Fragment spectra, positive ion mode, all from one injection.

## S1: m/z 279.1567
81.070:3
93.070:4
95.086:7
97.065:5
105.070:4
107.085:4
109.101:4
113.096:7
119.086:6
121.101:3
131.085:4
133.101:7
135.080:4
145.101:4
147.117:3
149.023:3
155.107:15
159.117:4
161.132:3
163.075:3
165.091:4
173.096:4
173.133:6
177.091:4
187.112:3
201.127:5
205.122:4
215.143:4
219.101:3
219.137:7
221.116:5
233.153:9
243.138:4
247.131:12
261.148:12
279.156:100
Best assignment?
By mass alone: 155.107 C9H15O2+, 121.101 C9H13+, 113.096 C7H13O+, 109.101 C8H13+, 107.085 C8H11+, 97.065 C6H9O+, 95.086 C7H11+, 93.070 C7H9+, 81.070 C6H9+. No confident formula. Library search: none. Elutes at 7.9 min.

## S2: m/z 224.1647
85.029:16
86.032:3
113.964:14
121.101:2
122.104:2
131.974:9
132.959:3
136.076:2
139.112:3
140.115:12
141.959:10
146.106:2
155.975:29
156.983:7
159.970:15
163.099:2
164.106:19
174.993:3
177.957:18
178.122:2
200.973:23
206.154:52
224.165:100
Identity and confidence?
By mass alone: 139.112 C9H15O+, 85.029 C4H5O2+. No confident formula. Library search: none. Elutes at 8.0 min.

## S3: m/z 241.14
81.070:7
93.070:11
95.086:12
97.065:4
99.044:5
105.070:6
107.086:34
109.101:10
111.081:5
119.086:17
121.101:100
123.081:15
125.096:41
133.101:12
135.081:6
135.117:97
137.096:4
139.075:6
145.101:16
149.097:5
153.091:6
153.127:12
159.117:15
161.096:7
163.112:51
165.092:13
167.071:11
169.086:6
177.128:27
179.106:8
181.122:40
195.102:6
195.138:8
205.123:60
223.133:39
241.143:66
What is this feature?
No confident formula. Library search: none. Elutes at 8.0 min.

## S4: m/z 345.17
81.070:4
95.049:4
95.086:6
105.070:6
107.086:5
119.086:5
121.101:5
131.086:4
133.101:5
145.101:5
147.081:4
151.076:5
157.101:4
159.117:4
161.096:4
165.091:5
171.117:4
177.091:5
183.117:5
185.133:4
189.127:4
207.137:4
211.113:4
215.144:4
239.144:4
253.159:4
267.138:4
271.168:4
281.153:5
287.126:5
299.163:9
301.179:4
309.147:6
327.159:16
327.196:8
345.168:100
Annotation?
By mass alone: 171.117 C13H15+, 159.117 C12H15+, 131.086 C10H11+, 121.101 C9H13+, 119.086 C9H11+, 107.086 C8H11+, 105.070 C8H9+, 95.086 C7H11+, 95.049 C6H7O+, 81.070 C6H9+. No confident formula. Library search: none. Elutes at 8.0 min.

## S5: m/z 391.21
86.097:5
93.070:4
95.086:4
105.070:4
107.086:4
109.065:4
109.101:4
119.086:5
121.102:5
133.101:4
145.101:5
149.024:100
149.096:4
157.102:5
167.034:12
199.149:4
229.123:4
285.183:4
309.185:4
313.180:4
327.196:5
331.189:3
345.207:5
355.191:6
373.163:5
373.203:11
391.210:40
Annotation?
By mass alone: 121.102 C9H13+, 119.086 C9H11+. No confident formula. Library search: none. Elutes at 8.1 min.

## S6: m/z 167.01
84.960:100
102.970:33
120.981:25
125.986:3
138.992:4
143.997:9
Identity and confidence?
Likely calcium adduct ion: CaC3H8N2O2Na+. Confidence 0.86. Elutes at 8.1 min.

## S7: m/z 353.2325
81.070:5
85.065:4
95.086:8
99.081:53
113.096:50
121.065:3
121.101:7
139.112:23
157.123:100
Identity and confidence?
By mass alone: 157.123 C9H17O2+, 139.112 C9H15O+, 121.101 C9H13+, 113.096 C7H13O+, 99.081 C6H11O+, 95.086 C7H11+. No confident formula. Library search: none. Elutes at 8.1 min.

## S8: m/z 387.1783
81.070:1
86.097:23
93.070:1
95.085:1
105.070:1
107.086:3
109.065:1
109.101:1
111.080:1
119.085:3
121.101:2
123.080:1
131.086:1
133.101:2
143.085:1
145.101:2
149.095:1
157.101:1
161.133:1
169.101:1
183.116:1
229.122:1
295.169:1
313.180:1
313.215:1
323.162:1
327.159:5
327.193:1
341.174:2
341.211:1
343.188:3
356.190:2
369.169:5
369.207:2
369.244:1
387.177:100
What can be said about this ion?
By mass alone: 121.101 C9H13+, 119.085 C9H11+, 107.086 C8H11+, 93.070 C7H9+, 86.097 C5H12N+. Often a marker: 86.097 (leucine or isoleucine immonium); isomers are possible. No confident formula. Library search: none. Elutes at 8.0 min.

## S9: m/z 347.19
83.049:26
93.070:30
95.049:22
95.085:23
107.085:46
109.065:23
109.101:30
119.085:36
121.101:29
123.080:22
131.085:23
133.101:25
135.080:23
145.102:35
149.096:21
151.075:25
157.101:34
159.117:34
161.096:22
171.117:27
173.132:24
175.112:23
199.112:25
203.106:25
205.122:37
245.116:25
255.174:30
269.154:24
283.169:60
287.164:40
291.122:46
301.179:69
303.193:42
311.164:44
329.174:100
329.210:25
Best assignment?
Likely calcium adduct ion: CaC16H34NO2Cl+. Confidence 0.64. Elutes at 8.0 min.

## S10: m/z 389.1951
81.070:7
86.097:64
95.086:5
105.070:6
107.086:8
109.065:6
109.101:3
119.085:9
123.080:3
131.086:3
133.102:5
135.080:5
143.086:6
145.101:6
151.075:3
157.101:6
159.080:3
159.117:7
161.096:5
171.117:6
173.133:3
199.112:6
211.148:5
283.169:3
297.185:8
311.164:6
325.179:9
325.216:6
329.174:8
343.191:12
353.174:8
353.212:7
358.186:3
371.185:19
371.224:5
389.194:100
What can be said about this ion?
By mass alone: 173.133 C13H17+, 171.117 C13H15+, 159.117 C12H15+, 143.086 C11H11+, 131.086 C10H11+, 123.080 C8H11O+, 119.085 C9H11+, 109.101 C8H13+, 109.065 C7H9O+, 107.086 C8H11+, 105.070 C8H9+, 95.086 C7H11+, 86.097 C5H12N+, 81.070 C6H9+. Often a marker: 86.097 (leucine or isoleucine immonium); isomers are possible. No confident formula. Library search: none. Elutes at 7.9 min.

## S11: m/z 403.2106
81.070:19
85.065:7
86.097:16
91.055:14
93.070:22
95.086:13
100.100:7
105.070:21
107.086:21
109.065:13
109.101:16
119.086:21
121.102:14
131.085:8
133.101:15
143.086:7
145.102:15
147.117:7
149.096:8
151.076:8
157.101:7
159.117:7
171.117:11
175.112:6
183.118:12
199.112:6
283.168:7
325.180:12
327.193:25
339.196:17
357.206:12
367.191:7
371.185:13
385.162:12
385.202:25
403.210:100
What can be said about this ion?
By mass alone: 171.117 C13H15+, 159.117 C12H15+, 149.096 C10H13O+, 147.117 C11H15+, 143.086 C11H11+, 131.085 C10H11+, 121.102 C9H13+, 119.086 C9H11+, 109.101 C8H13+, 109.065 C7H9O+, 107.086 C8H11+, 105.070 C8H9+, 95.086 C7H11+, 93.070 C7H9+, 91.055 C7H7+, 86.097 C5H12N+, 85.065 C5H9O+, 81.070 C6H9+. Often a marker: 91.055 (benzyl or tropylium), 86.097 (leucine or isoleucine immonium); isomers are possible. No confident formula. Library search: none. Elutes at 8.0 min.

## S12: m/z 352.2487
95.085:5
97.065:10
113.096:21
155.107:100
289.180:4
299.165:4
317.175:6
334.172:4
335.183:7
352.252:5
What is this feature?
By mass alone: 155.107 C9H15O2+, 113.096 C7H13O+, 97.065 C6H9O+, 95.085 C7H11+. No confident formula. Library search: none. Elutes at 8.2 min.

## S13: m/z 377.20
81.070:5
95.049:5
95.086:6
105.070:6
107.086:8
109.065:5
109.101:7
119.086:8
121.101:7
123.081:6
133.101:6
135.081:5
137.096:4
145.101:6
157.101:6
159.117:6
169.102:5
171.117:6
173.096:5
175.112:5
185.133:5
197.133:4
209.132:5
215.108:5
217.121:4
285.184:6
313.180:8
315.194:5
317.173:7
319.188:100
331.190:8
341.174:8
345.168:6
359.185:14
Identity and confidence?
By mass alone: 171.117 C13H15+, 159.117 C12H15+, 123.081 C8H11O+, 121.101 C9H13+, 119.086 C9H11+, 109.101 C8H13+, 109.065 C7H9O+, 107.086 C8H11+, 105.070 C8H9+, 95.086 C7H11+, 95.049 C6H7O+, 81.070 C6H9+. No confident formula. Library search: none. Elutes at 8.0 min.

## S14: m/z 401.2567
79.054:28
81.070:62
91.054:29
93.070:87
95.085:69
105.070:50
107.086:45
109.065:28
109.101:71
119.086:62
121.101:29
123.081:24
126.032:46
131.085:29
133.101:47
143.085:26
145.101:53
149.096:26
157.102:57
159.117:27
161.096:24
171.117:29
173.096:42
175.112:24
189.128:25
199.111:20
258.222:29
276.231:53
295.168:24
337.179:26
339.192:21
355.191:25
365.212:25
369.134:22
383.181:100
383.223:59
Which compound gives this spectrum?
By mass alone: 171.117 C13H15+, 159.117 C12H15+, 149.096 C10H13O+, 143.085 C11H11+, 131.085 C10H11+, 123.081 C8H11O+, 121.101 C9H13+, 119.086 C9H11+, 109.101 C8H13+, 109.065 C7H9O+, 107.086 C8H11+, 105.070 C8H9+, 95.085 C7H11+, 93.070 C7H9+, 91.054 C7H7+, 81.070 C6H9+, 79.054 C6H7+. Often a marker: 91.054 (benzyl or tropylium); isomers are possible. No confident formula. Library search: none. Elutes at 8.1 min.

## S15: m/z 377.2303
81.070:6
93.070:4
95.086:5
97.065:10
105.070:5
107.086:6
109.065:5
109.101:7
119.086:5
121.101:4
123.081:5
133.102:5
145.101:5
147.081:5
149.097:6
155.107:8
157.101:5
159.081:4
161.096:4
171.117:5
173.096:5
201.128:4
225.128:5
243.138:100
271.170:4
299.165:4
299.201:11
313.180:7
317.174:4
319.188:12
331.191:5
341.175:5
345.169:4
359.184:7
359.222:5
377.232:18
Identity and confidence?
By mass alone: 171.117 C13H15+, 155.107 C9H15O2+, 149.097 C10H13O+, 119.086 C9H11+, 109.101 C8H13+, 109.065 C7H9O+, 107.086 C8H11+, 97.065 C6H9O+, 95.086 C7H11+, 81.070 C6H9+. No confident formula. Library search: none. Elutes at 8.1 min.

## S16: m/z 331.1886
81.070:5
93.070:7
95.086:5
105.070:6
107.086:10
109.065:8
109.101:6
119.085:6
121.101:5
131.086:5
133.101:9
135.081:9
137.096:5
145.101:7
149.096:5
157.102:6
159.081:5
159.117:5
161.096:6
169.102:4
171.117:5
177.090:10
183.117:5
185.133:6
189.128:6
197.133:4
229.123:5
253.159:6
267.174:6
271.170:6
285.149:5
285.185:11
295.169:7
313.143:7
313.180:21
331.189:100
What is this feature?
By mass alone: 159.117 C12H15+, 149.096 C10H13O+, 137.096 C9H13O+, 135.081 C9H11O+, 131.086 C10H11+, 121.101 C9H13+, 119.085 C9H11+, 109.101 C8H13+, 109.065 C7H9O+, 107.086 C8H11+, 105.070 C8H9+, 95.086 C7H11+, 93.070 C7H9+, 81.070 C6H9+. No confident formula. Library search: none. Elutes at 8.3 min.

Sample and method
Source given for the study: environmental samples
Mass spectrometer: Q Exactive
Material: seawater dissolved organic matter
Latitude and longitude as deposited: 34.85 N, 121.42 W
Extract: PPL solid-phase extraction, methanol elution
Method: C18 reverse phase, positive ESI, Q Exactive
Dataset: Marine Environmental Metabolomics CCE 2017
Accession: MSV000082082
